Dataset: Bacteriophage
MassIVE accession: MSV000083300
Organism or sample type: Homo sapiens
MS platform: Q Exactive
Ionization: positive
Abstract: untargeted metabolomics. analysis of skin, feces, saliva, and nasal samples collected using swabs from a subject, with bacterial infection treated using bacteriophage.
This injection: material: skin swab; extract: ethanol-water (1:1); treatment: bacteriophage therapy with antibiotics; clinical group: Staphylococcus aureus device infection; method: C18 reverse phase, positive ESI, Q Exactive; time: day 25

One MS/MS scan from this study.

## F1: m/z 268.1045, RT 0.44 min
253.0824 225
252.1236 200
252.0865 999 C10H12N4O4+•
252.0497 156
238.0719 179
234.0763 212
224.0914 122 C9H12N4O3+•
224.0575 140
216.0665 194
210.0763 127
206.0816 285
192.0657 279
191.0234 171
188.0711 184
180.0657 146
176.0710 186
173.0127 190
170.0446 230 C7H8NO4+ (loss of C3H6N4)
168.0648 123
164.0705 122
140.0707 132 C7H10NO2+
140.0345 218 C6H6NO3+
138.0549 184 C7H8NO2+
136.0619 314 C5H6N5+
134.0603 149 C8H8NO+
126.0549 175 C6H8NO2+
124.0395 198 C6H6NO2+
114.0546 117 C5H8NO2+
112.0869 115 C5H10N3+
108.0446 170 C6H6NO+
104.0709 123 C4H10NO2+
96.0445 282 C5H6NO+
87.0443 204 C4H7O2+
85.0285 222 C4H5O2+
84.0447 145 C4H6NO+
70.0655 302 C4H8N+
Interpretation: Ion formula probably C10H14N5O4+.
